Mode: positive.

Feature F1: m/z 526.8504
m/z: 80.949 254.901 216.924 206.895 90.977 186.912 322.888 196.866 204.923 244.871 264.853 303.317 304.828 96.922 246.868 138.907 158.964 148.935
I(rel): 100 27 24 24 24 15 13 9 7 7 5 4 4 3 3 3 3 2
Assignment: Reads as inorganic or metal-containing ion. Estimated probability 0.80. Retention 55 s.

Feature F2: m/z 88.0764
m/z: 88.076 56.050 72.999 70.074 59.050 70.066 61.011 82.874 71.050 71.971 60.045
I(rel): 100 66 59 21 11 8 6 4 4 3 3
ion: [precursor] [C3H6N+ (CH4O lost)] - - [C3H7O+ (CH3N lost)] [C4H8N+ (H2O lost)] - - [C4H7O+ (NH3 lost)] - [C2H6NO+ (C2H4 lost)]
Assignment: Likely formula C4H9NO ([M+H]+, ion C4H10NO+). Estimated probability 0.77. Retention 16 s.

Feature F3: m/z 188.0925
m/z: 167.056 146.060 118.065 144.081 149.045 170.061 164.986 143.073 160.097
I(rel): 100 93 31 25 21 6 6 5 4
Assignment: Reads as siloxane background ion. Estimated probability 0.95. Retention 130 s.

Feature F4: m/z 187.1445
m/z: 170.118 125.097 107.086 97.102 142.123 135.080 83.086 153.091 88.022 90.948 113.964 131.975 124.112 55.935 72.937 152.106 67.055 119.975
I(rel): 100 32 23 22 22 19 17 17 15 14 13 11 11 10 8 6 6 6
ion: [C9H16NO2+ (NH3 lost)] [C8H13O+ (CH6N2O lost)] [C8H11+ (CH8N2O2 lost)] [C7H13+ (C2H6N2O2 lost)] [C8H16NO+ (CH3NO lost)] - [C6H11+ (C3H8N2O2 lost)] - - - - - [C8H14N+ (CH5NO2 lost)] - - - [C5H7+ (C4H12N2O2 lost)] -
Assignment: Likely formula C9H18N2O2 ([M+H]+, ion C9H19N2O2+). Estimated probability 0.88. Retention 185 s.
Structure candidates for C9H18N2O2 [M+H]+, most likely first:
nonanediamide, NC(=O)CCCCCCCC(N)=O (0.48)
not listed (0.52)

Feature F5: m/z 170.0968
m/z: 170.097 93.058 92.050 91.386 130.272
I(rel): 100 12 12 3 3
ion: [precursor] [C6H7N+•] [C6H6N+ (C6H6 lost)] - -
Assignment: Composition C12H12N+; not identified further. Estimated probability 1.00. Retention 380 s.

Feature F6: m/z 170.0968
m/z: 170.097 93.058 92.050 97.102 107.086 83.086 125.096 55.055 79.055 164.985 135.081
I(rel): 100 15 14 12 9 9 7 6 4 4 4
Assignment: Composition C12H12N+; not identified further. Retention 187 s.

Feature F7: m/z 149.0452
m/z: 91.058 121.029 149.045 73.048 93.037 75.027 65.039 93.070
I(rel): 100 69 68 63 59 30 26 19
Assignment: Unassigned. Retention 658 s.

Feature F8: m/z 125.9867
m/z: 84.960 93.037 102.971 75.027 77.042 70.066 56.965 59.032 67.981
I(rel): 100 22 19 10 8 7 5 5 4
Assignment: Reads as inorganic or metal-containing ion. Estimated probability 0.80. Retention 899 s.

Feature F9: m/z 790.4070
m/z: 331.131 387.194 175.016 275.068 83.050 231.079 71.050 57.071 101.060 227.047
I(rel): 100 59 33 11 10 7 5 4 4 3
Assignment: Small ions: 83.050 C5H7O+, 71.050 C4H7O+. Retention 650 s.

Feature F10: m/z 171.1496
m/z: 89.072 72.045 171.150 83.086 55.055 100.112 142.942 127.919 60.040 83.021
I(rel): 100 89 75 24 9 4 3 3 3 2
ion: [C3H9N2O+ (C6H10 lost)] [C3H6NO+ (C6H13N lost)] [precursor] [C6H11+ (C3H8N2O lost)] [C4H7+ (C5H12N2O lost)] [C6H14N+ (C3H5NO lost)] - - - -
Assignment: Likely formula C9H18N2O ([M+H]+, ion C9H19N2O+). Estimated probability 0.90. Retention 773 s.
Structure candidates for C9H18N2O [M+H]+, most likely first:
3-Cyclohexyl-1,1-dimethylurea, CN(C)C(=O)NC1CCCCC1 (0.28)
not listed (0.72)

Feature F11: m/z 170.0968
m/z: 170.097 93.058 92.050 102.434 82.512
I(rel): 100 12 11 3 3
ion: [precursor] [C6H7N+•] [C6H6N+ (C6H6 lost)] - -
Assignment: Composition C12H12N+; not identified further. Estimated probability 1.00. Retention 256 s.

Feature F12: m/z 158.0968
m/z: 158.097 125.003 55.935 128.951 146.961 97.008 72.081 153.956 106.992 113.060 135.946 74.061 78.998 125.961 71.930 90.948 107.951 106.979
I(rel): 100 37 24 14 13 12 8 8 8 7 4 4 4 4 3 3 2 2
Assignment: No confident match or formula. Retention 258 s.

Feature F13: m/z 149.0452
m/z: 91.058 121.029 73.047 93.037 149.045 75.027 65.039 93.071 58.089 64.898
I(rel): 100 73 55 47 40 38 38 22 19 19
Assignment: No annotation. Retention 911 s.

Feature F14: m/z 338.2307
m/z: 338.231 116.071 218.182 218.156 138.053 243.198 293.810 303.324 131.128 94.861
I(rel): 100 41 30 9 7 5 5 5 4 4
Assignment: Composition C17H33NNaO4+; not identified further. Another ion of the same compound would help confirm this. Retention 694 s.

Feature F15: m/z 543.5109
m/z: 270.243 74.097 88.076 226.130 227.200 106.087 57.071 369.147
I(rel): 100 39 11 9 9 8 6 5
ion: [C16H32NO2+] [C4H12N+] [C4H10NO+] - - [C4H12NO2+] [C4H9+] -
Assignment: Likely formula C32H63NO4 ([M+NH4]+, ion C32H67N2O4+). Estimated probability 0.75. Retention 853 s.
Structure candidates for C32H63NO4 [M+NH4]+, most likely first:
CCCCCCCCCCCCCCCC(=O)OCCN(CCO)C(=O)CCCCCCCCCCC (in silico) (0.20)
not listed (0.80)

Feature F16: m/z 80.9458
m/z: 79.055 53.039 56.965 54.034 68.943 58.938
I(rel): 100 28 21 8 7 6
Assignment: Unknown. Retention 105 s.

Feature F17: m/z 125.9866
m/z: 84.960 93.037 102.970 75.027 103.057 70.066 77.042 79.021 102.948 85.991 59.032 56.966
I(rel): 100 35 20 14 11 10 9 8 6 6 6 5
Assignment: Reads as inorganic or metal-containing ion. Estimated probability 0.80. Retention 104 s.

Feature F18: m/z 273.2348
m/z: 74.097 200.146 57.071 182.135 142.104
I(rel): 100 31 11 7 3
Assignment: Small ions: 74.097 C4H12N+, 57.071 C4H9+. Retention 84 s.

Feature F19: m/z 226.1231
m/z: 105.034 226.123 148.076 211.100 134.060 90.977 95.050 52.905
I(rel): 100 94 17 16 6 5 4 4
ion: [C7H5O+ benzoyl] [precursor] [C9H10NO+ (*C(=O)c1ccc(N(C)C)cc1)] [C14H13NO+•] [C8H8NO+ (C7H8 lost)] - - -
Assignment: Likely [4-(dimethylamino)phenyl]-phenylmethanone, CN(C)c1ccc(C(=O)c2ccccc2)cc1 (C15H15NO, [M+H]+). Estimated probability 0.71. Retention 662 s.
Structure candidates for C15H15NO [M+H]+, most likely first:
[4-(dimethylamino)phenyl]-phenylmethanone, CN(C)c1ccc(C(=O)c2ccccc2)cc1 (0.71)
not listed (0.29)

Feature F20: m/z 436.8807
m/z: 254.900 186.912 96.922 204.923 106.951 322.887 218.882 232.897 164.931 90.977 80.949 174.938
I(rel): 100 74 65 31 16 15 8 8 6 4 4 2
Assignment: Reads as inorganic or metal-containing ion. Estimated probability 0.80. Retention 54 s.

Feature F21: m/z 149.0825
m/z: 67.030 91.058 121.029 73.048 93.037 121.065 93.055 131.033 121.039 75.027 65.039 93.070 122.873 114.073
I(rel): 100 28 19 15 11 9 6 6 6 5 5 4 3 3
ion: [C3H3N2+ (C4H6N2 lost)] - - - - - - - - - [C5H5+ (C2H4N4 lost)] - - -
Assignment: Best ion formula, uncertain: C7H9N4+. Estimated probability 0.55. Retention 985 s.

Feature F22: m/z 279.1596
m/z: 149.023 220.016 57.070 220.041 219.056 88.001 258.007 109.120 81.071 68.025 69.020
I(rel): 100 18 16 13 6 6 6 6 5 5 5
ion: [C8H5O3+ (C8H18O lost)] - [C4H9+] - - - - - [C6H9+ (C10H14O4 lost)] - -
Assignment: [M+H]+ of C16H22O4; a weak lead is Dibutyl phthalate, CCCCOC(=O)c1ccccc1C(=O)OCCCC or something close to it. Estimated probability 0.56. Retention 718 s.
Structure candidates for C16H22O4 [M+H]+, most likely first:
Dibutyl phthalate, CCCCOC(=O)c1ccccc1C(=O)OCCCC (0.56)
Diisobutyl phthalate, CC(C)COC(=O)c1ccccc1C(=O)OCC(C)C (0.09)
MEHP, CCCCC(CC)COC(=O)c1ccccc1C(=O)O (0.04)
not listed (0.31)

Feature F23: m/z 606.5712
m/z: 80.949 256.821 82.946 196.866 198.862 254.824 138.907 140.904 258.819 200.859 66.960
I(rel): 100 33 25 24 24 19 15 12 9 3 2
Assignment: Reads as inorganic or metal-containing ion. Estimated probability 0.80. Retention 58 s.

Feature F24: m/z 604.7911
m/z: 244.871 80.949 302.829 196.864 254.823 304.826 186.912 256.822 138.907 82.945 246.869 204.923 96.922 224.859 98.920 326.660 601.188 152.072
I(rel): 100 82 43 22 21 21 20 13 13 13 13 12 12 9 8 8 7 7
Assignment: Reads as inorganic or metal-containing ion. Estimated probability 0.65. Retention 56 s.

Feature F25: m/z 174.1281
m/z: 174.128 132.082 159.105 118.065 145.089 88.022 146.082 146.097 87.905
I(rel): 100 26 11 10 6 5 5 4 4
ion: [precursor] [C9H10N+ (C3H6 lost)] [C11H13N+•] [C8H8N+ (C4H8 lost)] [C10H11N+•] - - [C10H12N+ (C2H4 lost)] -
Assignment: Likely 2,2,4-Trimethyl-1,2-dihydroquinoline, CC1=CC(C)(C)Nc2ccccc21 or a close isomer (C12H15N, [M+H]+). Estimated probability 0.85. Retention 385 s.
Structure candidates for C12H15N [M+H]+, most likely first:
2,2,4-Trimethyl-1,2-dihydroquinoline, CC1=CC(C)(C)Nc2ccccc21 (0.45)
not listed (0.55)

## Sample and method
MS platform: Q Exactive HF
Medium: LB
Run type: medium control
Treatment: CutA protein flow injection
Extract: 80% methanol
Dataset: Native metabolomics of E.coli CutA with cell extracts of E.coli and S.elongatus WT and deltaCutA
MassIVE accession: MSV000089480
